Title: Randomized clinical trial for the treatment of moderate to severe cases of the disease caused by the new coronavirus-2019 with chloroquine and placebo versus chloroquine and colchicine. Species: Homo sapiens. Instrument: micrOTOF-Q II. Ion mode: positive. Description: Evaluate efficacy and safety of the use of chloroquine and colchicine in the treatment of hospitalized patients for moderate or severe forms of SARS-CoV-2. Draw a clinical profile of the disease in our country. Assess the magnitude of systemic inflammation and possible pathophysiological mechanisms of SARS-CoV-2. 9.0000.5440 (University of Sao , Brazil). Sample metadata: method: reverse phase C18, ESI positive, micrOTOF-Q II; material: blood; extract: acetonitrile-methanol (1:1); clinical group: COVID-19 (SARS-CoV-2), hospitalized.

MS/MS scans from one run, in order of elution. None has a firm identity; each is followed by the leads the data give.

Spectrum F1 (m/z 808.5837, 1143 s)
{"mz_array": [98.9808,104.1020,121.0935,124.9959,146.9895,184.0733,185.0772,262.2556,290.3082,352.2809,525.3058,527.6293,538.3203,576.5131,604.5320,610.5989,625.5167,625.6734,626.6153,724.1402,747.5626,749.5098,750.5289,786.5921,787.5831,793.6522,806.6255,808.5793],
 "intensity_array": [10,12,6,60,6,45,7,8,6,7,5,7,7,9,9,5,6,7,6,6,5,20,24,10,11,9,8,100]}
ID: Ion formula C44H84NNaO8P+; adduct and structure open. Another ion of the same compound would help confirm this.

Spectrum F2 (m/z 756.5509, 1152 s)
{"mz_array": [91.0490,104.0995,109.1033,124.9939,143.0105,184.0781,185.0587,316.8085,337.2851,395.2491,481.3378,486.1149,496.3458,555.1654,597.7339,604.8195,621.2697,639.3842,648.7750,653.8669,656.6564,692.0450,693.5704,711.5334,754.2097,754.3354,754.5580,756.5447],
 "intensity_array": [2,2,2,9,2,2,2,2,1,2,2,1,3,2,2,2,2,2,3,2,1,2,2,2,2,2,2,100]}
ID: Ion formula probably C42H79NO8P+.

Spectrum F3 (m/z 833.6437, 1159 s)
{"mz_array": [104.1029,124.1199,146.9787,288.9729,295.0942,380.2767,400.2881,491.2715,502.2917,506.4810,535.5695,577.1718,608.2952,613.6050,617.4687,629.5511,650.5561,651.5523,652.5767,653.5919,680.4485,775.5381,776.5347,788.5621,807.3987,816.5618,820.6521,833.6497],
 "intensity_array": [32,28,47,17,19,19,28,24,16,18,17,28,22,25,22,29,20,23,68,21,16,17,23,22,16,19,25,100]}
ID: Ion formula probably C47H91N2NaO6P+. Another ion of the same compound would help confirm this.
